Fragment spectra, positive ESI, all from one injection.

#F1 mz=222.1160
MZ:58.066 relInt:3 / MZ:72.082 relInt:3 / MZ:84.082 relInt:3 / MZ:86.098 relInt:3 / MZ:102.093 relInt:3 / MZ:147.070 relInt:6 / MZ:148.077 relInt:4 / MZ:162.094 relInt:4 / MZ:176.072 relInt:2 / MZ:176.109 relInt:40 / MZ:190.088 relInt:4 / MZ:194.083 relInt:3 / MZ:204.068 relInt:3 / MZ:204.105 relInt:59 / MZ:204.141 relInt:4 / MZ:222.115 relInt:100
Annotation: Losses from the precursor: H2O to 204.105, CH2O2 to 176.109. Candidate ion formulas, none certain: C9H20NO3S+ (score 0.36, explains 36%). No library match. RT = 3.6 min

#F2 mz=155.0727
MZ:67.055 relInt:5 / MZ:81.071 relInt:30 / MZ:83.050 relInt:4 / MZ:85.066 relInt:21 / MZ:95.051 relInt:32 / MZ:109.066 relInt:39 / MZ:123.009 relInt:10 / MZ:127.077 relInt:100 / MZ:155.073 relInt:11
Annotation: Losses from the precursor: CO to 127.077, CH2O2 to 109.066, C2H4O2 to 95.051. No formula scored well. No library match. RT = 3.4 min

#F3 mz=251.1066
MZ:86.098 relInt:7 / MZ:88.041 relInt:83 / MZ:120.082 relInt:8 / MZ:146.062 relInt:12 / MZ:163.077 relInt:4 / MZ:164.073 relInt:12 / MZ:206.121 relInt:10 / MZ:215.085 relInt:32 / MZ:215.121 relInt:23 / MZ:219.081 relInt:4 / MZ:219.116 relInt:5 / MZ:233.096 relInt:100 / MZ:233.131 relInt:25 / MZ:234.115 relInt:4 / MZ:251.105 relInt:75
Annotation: Best ion formula, uncertain: C17H15O2+. RT = 3.7 min

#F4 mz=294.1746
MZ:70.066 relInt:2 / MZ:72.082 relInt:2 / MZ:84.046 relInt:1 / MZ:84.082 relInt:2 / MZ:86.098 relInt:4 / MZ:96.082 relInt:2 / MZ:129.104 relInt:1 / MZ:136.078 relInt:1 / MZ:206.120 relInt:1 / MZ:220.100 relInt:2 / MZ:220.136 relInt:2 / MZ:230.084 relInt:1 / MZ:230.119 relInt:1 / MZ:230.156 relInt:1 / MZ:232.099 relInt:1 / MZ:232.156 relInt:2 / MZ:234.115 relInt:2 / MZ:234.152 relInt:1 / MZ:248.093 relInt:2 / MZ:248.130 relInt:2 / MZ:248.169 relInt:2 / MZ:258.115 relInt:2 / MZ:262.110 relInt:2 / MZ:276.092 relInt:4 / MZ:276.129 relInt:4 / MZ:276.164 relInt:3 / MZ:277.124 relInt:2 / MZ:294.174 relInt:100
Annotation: Losses from the precursor: H2O to 276.164, CH2O2 to 248.169. No formula scored well. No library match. RT = 3.7 min

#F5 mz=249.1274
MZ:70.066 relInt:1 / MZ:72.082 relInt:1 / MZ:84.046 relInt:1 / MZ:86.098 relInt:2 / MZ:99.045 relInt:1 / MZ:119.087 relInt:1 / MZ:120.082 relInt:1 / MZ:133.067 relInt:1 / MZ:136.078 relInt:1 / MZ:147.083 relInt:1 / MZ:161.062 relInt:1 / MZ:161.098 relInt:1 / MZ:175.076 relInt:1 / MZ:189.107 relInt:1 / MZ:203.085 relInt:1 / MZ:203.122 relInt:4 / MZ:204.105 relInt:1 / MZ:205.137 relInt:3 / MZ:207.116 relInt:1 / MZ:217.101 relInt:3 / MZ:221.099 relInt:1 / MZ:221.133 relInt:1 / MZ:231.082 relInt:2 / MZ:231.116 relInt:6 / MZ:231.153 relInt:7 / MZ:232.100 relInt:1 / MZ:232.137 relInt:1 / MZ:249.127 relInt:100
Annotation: Losses from the precursor: H2O to 231.116, CH4O to 217.101, CO2 to 205.137, CH2O2 to 203.122. No formula scored well. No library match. RT = 3.4 min

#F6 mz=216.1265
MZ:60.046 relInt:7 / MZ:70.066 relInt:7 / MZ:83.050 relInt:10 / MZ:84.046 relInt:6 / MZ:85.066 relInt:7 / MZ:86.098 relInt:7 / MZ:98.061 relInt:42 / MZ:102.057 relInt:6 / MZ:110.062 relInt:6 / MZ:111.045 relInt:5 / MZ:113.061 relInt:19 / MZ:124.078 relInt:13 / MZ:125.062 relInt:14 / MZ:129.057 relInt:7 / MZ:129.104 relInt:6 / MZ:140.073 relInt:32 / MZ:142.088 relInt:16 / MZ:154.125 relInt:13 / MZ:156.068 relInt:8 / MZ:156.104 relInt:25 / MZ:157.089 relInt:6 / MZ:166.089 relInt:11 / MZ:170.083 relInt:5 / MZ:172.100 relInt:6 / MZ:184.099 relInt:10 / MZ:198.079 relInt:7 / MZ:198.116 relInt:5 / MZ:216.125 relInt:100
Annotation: Losses from the precursor: H2O to 198.116, CH4O to 184.099, C2H6O to 170.083, C2H4O2 to 156.104. No formula scored well. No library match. RT = 3.3 min

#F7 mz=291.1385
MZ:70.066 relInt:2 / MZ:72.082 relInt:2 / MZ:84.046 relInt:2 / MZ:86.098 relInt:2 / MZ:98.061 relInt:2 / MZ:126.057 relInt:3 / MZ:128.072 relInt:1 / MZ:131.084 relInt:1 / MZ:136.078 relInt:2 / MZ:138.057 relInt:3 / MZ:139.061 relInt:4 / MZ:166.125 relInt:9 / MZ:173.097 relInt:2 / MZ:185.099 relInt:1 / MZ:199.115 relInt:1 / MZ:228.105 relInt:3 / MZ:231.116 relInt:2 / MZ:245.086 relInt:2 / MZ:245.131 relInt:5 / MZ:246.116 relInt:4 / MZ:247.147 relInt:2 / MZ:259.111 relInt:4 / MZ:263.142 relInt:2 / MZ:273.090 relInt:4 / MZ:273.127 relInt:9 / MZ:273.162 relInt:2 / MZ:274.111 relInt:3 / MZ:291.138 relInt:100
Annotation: Losses from the precursor: NH3 to 274.111, H2O to 273.127, CH4O to 259.111, CH3NO to 246.116. Low-mass fragments fit 139.061 C5H7N4O+. No formula scored well. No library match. RT = 3.5 min

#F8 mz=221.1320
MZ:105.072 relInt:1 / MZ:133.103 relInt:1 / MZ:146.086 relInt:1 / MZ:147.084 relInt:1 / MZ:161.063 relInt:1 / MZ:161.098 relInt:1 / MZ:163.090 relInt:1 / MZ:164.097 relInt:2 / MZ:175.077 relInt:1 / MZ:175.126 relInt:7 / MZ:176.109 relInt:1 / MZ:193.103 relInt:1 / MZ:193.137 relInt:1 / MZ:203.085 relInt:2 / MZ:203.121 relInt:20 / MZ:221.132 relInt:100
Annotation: Losses from the precursor: H2O to 203.121, CH2O2 to 175.126. Candidate ion formulas, none certain: C9H21N2O2S+ (score 0.33, explains 52%). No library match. RT = 3.3 min

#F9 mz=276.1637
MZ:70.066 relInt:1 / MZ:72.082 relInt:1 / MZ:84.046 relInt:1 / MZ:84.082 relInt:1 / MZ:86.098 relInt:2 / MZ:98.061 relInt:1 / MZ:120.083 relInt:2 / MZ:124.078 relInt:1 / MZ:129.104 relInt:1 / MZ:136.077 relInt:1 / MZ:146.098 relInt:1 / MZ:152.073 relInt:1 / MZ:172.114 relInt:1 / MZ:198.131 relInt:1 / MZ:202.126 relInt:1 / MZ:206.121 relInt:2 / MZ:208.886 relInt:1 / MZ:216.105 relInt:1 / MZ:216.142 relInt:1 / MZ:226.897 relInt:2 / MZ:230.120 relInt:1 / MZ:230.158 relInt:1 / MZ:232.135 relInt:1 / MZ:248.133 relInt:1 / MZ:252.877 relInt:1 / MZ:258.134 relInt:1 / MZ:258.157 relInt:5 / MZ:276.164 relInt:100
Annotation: Losses from the precursor: C2H4 to 248.133, CH2O2 to 230.158, C2H4O2 to 216.142. No formula scored well. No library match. RT = 3.8 min

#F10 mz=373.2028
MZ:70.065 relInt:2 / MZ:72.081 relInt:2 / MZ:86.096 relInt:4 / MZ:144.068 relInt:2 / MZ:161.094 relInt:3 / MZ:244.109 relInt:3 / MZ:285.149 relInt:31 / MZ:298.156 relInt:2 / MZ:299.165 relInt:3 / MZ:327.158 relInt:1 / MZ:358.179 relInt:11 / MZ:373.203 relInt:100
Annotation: Low-mass fragments fit 86.096 C5H12N+, 70.065 C4H8N+. No formula scored well. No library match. RT = 3.5 min

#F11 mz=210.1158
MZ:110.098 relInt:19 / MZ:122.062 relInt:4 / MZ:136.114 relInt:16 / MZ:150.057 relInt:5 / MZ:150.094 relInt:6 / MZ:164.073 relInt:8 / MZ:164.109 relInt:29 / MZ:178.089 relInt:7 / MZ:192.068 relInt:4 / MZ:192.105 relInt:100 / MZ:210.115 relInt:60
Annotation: Losses from the precursor: H2O to 192.105, CH2O2 to 164.109. No formula scored well. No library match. RT = 3.5 min

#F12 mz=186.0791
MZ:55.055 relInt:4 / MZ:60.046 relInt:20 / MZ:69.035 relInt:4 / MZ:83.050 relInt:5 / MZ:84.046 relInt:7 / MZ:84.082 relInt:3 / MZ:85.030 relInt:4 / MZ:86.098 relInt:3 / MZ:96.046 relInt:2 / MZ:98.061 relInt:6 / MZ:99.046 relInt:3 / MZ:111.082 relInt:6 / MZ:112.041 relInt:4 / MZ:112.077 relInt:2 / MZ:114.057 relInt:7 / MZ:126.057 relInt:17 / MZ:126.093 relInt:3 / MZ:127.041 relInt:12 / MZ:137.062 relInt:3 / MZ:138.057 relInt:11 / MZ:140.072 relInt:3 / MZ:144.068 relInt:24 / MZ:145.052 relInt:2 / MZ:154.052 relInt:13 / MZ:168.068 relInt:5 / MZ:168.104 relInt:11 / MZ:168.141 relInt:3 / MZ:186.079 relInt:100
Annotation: Losses from the precursor: H2O to 168.068, CH4O to 154.052, C2H2O to 144.068, C2H4O2 to 126.057. No formula scored well. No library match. RT = 3.4 min

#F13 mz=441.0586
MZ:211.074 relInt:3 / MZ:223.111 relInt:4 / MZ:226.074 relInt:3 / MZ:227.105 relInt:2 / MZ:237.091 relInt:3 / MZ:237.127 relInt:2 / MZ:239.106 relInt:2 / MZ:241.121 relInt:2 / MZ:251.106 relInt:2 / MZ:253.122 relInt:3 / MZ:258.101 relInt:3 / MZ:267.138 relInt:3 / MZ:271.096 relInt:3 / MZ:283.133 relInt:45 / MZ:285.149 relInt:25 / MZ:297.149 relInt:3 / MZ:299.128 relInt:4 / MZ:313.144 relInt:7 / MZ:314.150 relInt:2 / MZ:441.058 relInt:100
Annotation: Reads as metal adduct ion. (p = 0.53). RT = 3.5 min

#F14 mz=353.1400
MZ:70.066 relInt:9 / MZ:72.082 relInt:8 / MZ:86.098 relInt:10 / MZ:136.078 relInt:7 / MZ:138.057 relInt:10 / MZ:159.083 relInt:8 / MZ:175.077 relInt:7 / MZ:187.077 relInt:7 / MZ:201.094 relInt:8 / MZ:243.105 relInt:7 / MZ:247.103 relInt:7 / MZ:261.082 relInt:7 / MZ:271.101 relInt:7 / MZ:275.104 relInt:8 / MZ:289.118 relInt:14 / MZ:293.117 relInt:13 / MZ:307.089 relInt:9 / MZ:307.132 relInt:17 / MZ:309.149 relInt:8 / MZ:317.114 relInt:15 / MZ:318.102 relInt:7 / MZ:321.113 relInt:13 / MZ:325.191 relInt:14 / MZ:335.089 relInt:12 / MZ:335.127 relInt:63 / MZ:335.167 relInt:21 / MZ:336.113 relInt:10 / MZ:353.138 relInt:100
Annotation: Reads as metal adduct ion. (p = 0.64). RT = 3.5 min

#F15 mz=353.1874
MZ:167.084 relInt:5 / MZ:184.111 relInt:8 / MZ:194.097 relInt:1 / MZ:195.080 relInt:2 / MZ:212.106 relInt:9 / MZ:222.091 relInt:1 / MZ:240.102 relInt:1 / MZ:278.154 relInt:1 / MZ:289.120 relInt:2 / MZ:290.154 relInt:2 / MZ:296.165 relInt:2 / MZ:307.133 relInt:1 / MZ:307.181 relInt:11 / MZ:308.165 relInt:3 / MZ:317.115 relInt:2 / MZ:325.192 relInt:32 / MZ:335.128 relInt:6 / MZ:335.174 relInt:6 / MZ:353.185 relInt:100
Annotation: Losses from the precursor: CO to 325.192, CH2O2 to 307.181. No formula scored well. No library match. RT = 3.4 min

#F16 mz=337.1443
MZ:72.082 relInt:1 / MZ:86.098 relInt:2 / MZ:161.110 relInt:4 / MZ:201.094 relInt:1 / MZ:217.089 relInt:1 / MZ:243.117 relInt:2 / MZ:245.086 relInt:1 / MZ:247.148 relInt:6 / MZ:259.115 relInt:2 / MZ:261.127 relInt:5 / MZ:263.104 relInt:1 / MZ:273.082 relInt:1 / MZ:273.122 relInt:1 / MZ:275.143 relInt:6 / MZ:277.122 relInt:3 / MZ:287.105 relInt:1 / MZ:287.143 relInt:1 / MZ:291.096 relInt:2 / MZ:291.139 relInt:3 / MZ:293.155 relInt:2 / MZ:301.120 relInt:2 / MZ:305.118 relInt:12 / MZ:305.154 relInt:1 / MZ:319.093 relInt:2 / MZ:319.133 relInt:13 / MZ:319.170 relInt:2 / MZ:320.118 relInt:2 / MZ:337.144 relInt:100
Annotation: Losses from the precursor: H2O to 319.133, CH4O to 305.118, CO2 to 293.155, CH2O2 to 291.139. No formula scored well. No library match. RT = 3.8 min

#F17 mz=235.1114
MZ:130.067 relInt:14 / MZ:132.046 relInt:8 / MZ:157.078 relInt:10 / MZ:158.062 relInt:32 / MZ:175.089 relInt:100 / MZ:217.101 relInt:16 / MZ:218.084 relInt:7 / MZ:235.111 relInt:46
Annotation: Losses from the precursor: H2O to 217.101, C2H4O2 to 175.089. No formula scored well. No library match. RT = 3.7 min

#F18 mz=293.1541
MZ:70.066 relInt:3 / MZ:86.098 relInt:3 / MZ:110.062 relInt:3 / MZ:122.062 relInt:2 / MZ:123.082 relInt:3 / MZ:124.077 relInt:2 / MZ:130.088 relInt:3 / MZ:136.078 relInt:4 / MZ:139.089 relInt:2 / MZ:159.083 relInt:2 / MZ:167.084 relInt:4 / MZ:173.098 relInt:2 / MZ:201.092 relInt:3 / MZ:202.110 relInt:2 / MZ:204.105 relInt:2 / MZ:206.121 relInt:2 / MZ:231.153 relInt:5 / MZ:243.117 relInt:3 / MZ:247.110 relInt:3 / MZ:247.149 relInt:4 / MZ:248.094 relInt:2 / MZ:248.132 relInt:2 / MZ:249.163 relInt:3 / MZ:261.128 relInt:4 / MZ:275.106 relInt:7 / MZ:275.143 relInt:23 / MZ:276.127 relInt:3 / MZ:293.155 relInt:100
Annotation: Losses from the precursor: NH3 to 276.127, H2O to 275.143, CH4O to 261.128, CH2O2 to 247.149. No formula scored well. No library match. RT = 3.8 min

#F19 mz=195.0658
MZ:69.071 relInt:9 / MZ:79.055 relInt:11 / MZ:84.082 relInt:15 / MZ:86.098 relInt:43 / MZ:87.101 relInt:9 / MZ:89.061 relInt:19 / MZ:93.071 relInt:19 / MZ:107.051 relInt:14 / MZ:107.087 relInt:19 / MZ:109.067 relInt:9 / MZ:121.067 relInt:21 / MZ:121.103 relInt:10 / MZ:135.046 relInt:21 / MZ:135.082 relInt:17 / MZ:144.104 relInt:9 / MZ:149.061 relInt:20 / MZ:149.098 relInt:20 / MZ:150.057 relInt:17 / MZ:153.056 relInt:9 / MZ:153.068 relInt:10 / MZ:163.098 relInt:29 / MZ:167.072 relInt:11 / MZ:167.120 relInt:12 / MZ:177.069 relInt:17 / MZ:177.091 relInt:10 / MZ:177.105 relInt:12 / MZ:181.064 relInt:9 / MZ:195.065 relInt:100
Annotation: Losses from the precursor: CO to 167.072, CH2O2 to 149.061, C2H2O3 to 121.067, C3H2O3 to 109.067. No formula scored well. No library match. RT = 3.5 min

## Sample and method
Source given for the study: environmental samples
Method: laboratory 16
Extract: PPL solid-phase extraction
Material: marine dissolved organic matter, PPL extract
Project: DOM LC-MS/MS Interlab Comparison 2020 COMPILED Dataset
